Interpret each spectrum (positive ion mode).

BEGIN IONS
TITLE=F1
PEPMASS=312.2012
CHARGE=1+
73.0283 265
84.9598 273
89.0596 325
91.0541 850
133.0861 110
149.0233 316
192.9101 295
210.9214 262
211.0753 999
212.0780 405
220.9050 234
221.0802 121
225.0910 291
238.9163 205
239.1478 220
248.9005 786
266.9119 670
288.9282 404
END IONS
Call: Ion formula probably C13H30NO7+. A better scan would help confirm this. Some main peaks are unassigned, so the spectrum may be mixed. RT 123 s.

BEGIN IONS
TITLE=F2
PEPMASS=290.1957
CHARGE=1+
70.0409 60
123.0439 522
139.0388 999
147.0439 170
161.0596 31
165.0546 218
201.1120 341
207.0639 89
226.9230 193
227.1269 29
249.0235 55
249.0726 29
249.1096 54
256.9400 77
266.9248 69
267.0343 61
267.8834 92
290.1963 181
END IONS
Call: Ion formula probably C14H28NO5+. A better scan would help confirm this. (p = 0.72). RT 124 s.
Annotated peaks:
- m/z 123.0439 C7H7O2+
- m/z 139.0388 C7H7O3+
- m/z 147.0439 C9H7O2+
- m/z 201.1120 C10H17O4+ (loss of C4H11NO)
- m/z 290.1963 C14H28NO5+ precursor

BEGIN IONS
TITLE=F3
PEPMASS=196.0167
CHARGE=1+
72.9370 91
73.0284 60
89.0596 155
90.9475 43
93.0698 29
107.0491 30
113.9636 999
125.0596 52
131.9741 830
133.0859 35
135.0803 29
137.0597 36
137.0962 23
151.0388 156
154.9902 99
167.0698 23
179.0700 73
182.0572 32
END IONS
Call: Probably not a sample metabolite as such: iron adduct ion, FeC6H10N3O+. (p = 0.52). RT 125 s.

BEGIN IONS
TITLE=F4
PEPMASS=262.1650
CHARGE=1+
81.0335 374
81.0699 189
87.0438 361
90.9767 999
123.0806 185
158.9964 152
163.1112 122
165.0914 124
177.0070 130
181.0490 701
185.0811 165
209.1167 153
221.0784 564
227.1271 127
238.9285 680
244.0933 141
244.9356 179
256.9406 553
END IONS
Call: Ion C12H24NO5+, likely [M+NH4]+ of C12H20O5; structure open. RT 108 s.

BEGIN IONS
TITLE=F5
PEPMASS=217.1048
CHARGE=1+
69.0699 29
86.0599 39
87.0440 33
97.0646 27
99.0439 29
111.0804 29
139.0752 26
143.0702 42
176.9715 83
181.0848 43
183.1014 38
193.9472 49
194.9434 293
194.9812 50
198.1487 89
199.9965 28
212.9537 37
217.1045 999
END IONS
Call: Mass differences fit 2 H2O to 181.0848. Fragments with one fitting formula: 143.0702 C7H11O3+, 86.0599 C4H8NO+. No confident formula. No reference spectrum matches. RT 110 s.

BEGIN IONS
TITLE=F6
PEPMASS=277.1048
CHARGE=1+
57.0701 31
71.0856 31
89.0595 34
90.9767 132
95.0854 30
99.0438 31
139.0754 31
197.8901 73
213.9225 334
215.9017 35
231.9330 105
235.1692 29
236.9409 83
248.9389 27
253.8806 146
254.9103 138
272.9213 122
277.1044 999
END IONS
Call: Ion formula probably C13H18NaO5+. A better scan would help confirm this. RT 116 s.

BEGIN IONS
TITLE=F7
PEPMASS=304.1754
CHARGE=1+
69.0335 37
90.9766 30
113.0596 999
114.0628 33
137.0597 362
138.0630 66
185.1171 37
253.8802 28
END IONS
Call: Likely C=C(C)C(=O)OCCOCCOCCOC(=O)C(=C)C (C14H22O6, [M+NH4]+). Likely class: Carboxylic acids and derivatives. (p = 0.76). RT 115 s.
Structure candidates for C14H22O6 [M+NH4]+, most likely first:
- C=C(C)C(=O)OCCOCCOCCOC(=O)C(=C)C 0.76
- not listed 0.24
Annotated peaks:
- m/z 113.0596 C6H9O2+
- m/z 137.0597 C8H9O2+

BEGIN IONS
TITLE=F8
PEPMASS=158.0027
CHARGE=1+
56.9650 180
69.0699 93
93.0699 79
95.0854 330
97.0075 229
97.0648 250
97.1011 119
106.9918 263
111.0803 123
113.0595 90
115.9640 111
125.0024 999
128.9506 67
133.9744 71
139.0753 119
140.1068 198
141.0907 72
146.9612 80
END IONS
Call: No confident formula. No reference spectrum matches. RT 106 s.

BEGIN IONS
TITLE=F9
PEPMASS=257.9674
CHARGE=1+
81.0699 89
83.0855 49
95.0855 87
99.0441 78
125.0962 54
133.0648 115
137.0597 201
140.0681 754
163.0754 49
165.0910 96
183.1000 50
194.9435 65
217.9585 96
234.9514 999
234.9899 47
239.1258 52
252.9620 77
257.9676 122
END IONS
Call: Likely inorganic or metal-containing ion. A better scan would help confirm this. (p = 0.78). RT 114 s.

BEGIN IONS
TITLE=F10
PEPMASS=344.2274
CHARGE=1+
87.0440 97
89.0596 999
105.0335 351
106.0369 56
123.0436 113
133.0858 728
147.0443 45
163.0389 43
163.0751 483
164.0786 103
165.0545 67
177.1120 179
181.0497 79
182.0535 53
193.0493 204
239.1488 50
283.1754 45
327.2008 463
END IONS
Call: Likely heptaethylene glycol, OCCOCCOCCOCCOCCOCCOCCO (C14H30O8, [M+NH4]+). Likely class: Organooxygen compounds. (p = 0.86). RT 113 s.
Structure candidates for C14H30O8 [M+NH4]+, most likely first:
- heptaethylene glycol, OCCOCCOCCOCCOCCOCCOCCO 0.86
- not listed 0.14
Annotated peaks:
- m/z 87.0440 C4H7O2+
- m/z 89.0596 C4H9O2+
- m/z 105.0335 C7H5O+
- m/z 123.0436 C7H7O2+
- m/z 133.0858 C6H13O3+
- m/z 147.0443 C9H7O2+
- m/z 163.0751 C10H11O2+
- m/z 165.0545 C9H9O3+
- m/z 177.1120 C8H17O4+
- m/z 239.1488 C10H23O6+
- m/z 283.1754 C12H27O7+ (loss of C2H7NO)
- m/z 327.2008 C14H31O8+ (loss of NH3)

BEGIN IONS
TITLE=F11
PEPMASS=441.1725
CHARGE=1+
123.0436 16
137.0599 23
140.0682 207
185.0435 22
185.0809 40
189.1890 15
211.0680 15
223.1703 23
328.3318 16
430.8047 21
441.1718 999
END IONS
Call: Ion formula C19H30NaO10+; adduct and structure open. A better scan would help confirm this. RT 108 s.

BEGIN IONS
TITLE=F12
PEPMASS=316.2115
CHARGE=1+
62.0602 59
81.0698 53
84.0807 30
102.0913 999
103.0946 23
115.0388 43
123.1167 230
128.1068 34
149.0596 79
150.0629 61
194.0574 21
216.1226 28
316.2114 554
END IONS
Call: Ion C16H30NO5+, likely [M+H]+ of C16H29NO5; structure open. Likely class: Fatty Acyls. (p = 0.90). RT 102 s.
Structure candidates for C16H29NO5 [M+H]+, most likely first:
- COC(=O)CCC(=O)OCCN1C(C)(C)CC(O)CC1(C)C 0.11
- CC1(C)CC(OC(=O)CCCC(=O)O)CC(C)(C)N1CCO (in silico) 0.03
- COC(=O)CCC(=O)OC1CC(C)(C)N(CCO)C(C)(C)C1 (in silico) 0.03
- not listed 0.83
Annotated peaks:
- m/z 62.0602 C2H8NO+
- m/z 81.0698 C6H9+
- m/z 102.0913 C5H12NO+
- m/z 115.0388 C5H7O3+
- m/z 123.1167 C9H15+
- m/z 149.0596 C9H9O2+
- m/z 316.2114 C16H30NO5+ precursor

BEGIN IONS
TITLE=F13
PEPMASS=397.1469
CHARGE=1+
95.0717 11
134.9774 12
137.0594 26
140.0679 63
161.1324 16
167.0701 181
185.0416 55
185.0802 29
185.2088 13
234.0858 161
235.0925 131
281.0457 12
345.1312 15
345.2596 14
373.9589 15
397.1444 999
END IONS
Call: [M+Na]+ of C17H26O9; a weak lead is Dihydrosyringin, COc1cc(CCCO)cc(OC)c1OC1OC(CO)C(O)C(O)C1O or something close to it. (p = 0.50). RT 102 s.
Structure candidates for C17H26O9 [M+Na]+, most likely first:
- Dihydrosyringin, COc1cc(CCCO)cc(OC)c1OC1OC(CO)C(O)C(O)C1O 0.41
- not listed 0.59
Annotated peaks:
- m/z 137.0594 C8H9O2+
- m/z 161.1324 C12H17+
- m/z 167.0701 C9H11O3+
- m/z 185.0416 C6H10NaO5+
- m/z 185.0802 C9H13O4+
- m/z 234.0858 C11H15NaO4+•
- m/z 397.1444 C17H26NaO9+ precursor

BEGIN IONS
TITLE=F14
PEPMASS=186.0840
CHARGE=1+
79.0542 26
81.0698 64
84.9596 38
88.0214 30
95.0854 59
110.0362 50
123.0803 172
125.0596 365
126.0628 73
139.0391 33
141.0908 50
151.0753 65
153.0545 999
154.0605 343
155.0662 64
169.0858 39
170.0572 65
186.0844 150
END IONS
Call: Ion C9H13O4+, likely [M+H]+ of C9H12O4; structure open. The selected precursor is its M+1 isotope peak. (p = 0.92). RT 111 s.

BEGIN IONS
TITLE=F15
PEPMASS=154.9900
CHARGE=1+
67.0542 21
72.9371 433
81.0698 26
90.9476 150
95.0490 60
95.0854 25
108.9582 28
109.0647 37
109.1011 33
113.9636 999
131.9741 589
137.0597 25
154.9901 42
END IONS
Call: Likely inorganic or metal-containing ion. (p = 0.80). RT 110 s.

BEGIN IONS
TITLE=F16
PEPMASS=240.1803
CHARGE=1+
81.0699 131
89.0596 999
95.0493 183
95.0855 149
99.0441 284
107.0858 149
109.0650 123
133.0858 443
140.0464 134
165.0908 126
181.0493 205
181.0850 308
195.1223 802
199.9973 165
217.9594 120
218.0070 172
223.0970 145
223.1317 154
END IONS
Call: Ion C10H26NO5+, likely [M+NH4]+ of C10H22O5; structure open. A better scan would help confirm this. (p = 0.90). RT 116 s.
Annotated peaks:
- m/z 81.0699 C6H9+
- m/z 89.0596 C4H9O2+
- m/z 95.0493 C6H7O+
- m/z 95.0855 C7H11+
- m/z 99.0441 C5H7O2+
- m/z 107.0858 C8H11+
- m/z 109.0650 C7H9O+
- m/z 195.1223 C8H19O5+ (loss of C2H7N)

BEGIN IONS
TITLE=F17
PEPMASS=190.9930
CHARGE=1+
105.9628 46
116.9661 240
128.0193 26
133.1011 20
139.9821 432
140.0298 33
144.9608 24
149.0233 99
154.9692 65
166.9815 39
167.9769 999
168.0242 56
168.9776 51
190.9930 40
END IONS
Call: Likely inorganic or metal-containing ion. (p = 0.80). RT 115 s.

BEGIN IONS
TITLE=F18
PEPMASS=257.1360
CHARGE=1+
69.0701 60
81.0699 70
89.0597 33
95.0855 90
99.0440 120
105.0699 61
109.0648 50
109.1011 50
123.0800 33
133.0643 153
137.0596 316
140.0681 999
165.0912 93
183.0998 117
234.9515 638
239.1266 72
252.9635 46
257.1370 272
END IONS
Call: Fragments with one fitting formula: 105.0699 C8H9+, 95.0855 C7H11+, 81.0699 C6H9+, 69.0701 C5H9+. No confident formula. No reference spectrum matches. RT 111 s.

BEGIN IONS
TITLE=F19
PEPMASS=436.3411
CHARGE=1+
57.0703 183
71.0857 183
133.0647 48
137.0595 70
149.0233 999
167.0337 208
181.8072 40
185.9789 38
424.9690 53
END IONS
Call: Ion C26H46NO4+, likely [M+NH4]+ of C26H42O4; structure open. Likely class: Benzene and substituted derivatives. (p = 0.91). RT 103 s.
Structure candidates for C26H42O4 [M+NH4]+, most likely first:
- Dinonyl phthalate, CCCCCCCCCOC(=O)c1ccccc1C(=O)OCCCCCCCCC 0.11
- Octyl decyl phthalate, CCCCCCCCCCOC(=O)c1ccccc1C(=O)OCCCCCCCC 0.05
- 1-O-heptyl 2-O-undecyl benzene-1,2-dicarboxylate, CCCCCCCCCCCOC(=O)c1ccccc1C(=O)OCCCCCCC 0.04
- bis(2-ethylheptyl) benzene-1,2-dicarboxylate, CCCCCC(CC)COC(=O)c1ccccc1C(=O)OCC(CC)CCCCC 0.03
- not listed 0.77
Annotated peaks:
- m/z 57.0703 C4H9+
- m/z 71.0857 C5H11+
- m/z 133.0647 C9H9O+
- m/z 137.0595 C8H9O2+
- m/z 149.0233 C8H5O3+
- m/z 167.0337 C8H7O4+

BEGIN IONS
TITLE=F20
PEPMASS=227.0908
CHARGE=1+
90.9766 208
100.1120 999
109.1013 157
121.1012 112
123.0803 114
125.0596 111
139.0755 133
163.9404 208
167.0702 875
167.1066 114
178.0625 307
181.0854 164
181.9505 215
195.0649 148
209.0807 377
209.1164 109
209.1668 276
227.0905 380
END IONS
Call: Ion C11H15O5+, likely [M+H]+ of C11H14O5; structure open. (p = 0.78). RT 124 s.
Annotated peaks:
- m/z 109.1013 C8H13+
- m/z 121.1012 C9H13+
- m/z 123.0803 C8H11O+
- m/z 125.0596 C7H9O2+
- m/z 139.0755 C8H11O2+ (loss of C3H4O3)
- m/z 167.0702 C9H11O3+ (loss of C2H4O2)
- m/z 178.0625 C10H10O3+•
- m/z 181.0854 C10H13O3+ (loss of CH2O2)
- m/z 195.0649 C10H11O4+ (loss of CH4O)
- m/z 209.0807 C11H13O4+ (loss of H2O)
- m/z 227.0905 C11H15O5+ precursor

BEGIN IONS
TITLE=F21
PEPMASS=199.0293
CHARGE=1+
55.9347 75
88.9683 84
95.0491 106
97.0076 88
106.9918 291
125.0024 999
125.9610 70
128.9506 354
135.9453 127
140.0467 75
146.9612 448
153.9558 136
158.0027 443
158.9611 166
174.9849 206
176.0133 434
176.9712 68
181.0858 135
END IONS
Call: No confident formula. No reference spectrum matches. RT 102 s.

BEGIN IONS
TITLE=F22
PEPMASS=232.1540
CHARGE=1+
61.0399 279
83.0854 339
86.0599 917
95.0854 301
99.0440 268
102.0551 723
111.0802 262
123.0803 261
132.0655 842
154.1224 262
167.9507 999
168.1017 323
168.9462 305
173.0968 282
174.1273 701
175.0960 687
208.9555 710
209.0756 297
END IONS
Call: Ion formula C11H22NO4+; adduct and structure open. (p = 1.00). RT 118 s.
Annotated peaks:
- m/z 83.0854 C6H11+
- m/z 86.0599 C4H8NO+
- m/z 95.0854 C7H11+
- m/z 99.0440 C5H7O2+
- m/z 102.0551 C4H8NO2+
- m/z 111.0802 C7H11O+
- m/z 123.0803 C8H11O+
- m/z 132.0655 C5H10NO3+
- m/z 154.1224 C9H16NO+ (loss of C2H6O3)
- m/z 168.1017 C9H14NO2+ (loss of C2H8O2)
- m/z 175.0960 C8H15O4+ (loss of C3H7N)

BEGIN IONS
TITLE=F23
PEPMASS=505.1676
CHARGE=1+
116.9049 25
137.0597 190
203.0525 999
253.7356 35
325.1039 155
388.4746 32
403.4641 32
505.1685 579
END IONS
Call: [M+Na]+ of C23H30O11; a weak lead is Hovetrichoside A, COc1cc(C(CO)C(OC2OC(CO)C(O)C(O)C2O)c2ccc(O)c(OC)c2)ccc1O or something close to it. Likely class: Stilbenes. (p = 0.60). RT 103 s.
Structure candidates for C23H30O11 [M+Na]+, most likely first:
- Hovetrichoside A, COc1cc(C(CO)C(OC2OC(CO)C(O)C(O)C2O)c2ccc(O)c(OC)c2)ccc1O 0.60
- not listed 0.40
Annotated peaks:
- m/z 137.0597 C8H9O2+
- m/z 203.0525 C6H12NaO6+
- m/z 325.1039 C17H18NaO5+
- m/z 505.1685 C23H30NaO11+ precursor

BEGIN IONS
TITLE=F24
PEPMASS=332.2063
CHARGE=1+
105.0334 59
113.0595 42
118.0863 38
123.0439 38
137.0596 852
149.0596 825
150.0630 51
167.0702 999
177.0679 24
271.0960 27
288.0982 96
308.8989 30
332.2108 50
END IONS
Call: Ion C16H30NO6+, likely [M+NH4]+ of C16H26O6; structure open. A better scan would help confirm this. (p = 0.71). RT 124 s.
Annotated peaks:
- m/z 105.0334 C7H5O+
- m/z 113.0595 C6H9O2+
- m/z 137.0596 C8H9O2+
- m/z 149.0596 C9H9O2+
- m/z 167.0702 C9H11O3+

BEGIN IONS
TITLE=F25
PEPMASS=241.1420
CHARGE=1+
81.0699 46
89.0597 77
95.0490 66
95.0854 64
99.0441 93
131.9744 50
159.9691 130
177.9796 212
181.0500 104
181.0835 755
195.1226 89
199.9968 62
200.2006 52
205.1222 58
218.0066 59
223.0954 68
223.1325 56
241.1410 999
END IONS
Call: Fragments with one fitting formula: 99.0441 C5H7O2+, 95.0854 C7H11+, 95.0490 C6H7O+, 89.0597 C4H9O2+, 81.0699 C6H9+. No confident formula. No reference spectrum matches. RT 104 s.

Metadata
Source given for the study: built environment
Acquired on: Q Exactive
Sample: material: metal surface swab; surface location: 2nd floor west wing stairwell door handle; method: C18 positive ESI Q Exactive Plus; setting: research building; extract: 50% ethanol
Study: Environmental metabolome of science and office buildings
